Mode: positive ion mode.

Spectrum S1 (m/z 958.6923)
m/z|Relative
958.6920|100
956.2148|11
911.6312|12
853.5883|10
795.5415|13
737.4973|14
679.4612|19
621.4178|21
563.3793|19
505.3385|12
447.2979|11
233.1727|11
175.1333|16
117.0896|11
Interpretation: Not annotated. tR 9.8 min.

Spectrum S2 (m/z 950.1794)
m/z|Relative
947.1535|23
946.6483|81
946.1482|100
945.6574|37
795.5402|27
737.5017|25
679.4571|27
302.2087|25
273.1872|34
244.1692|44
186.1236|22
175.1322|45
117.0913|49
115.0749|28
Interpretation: Fragments with one fitting formula: 117.0913 C6H13O2+. tR 9.8 min.

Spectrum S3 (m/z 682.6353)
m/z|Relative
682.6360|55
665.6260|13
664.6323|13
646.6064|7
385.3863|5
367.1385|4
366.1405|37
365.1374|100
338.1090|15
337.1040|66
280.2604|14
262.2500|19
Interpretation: Ion formula C42H84NO5+; adduct and structure open. tR 9.8 min.

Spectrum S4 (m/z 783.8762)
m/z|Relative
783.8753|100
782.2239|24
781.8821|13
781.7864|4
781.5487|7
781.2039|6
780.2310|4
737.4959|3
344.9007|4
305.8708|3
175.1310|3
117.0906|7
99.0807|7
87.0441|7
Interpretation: Fragments with one fitting formula: 99.0807 C6H11O+, 87.0441 C4H7O2+. tR 9.8 min.

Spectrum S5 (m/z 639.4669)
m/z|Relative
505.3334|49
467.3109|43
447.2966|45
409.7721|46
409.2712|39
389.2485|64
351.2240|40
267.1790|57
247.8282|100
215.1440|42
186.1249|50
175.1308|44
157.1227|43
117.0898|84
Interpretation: Fragments with one fitting formula: 157.1227 C9H17O2+. tR 9.8 min.

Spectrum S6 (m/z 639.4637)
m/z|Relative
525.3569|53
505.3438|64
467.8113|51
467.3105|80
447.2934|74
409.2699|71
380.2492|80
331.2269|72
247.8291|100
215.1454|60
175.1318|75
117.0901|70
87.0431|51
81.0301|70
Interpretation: Fragments with one fitting formula: 87.0431 C4H7O2+. tR 9.8 min.

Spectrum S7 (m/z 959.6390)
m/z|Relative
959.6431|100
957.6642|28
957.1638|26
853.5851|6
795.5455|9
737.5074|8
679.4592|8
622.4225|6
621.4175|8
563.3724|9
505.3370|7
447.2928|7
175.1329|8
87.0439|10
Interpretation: Fragments with one fitting formula: 87.0439 C4H7O2+. tR 9.8 min.

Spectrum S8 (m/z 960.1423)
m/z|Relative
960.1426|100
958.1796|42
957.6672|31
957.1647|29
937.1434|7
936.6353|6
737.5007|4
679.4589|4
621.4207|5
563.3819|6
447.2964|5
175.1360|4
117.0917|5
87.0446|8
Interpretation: Fragments with one fitting formula: 117.0917 C6H13O2+, 87.0446 C4H7O2+. tR 9.9 min.

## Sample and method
Sample origin: Homo sapiens
Mass spectrometer: maXis
Preparation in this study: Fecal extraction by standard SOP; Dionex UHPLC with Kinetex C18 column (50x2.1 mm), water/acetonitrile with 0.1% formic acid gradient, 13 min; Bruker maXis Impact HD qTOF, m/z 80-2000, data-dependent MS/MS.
Sample: material: feces
Project: Danone fermentation study
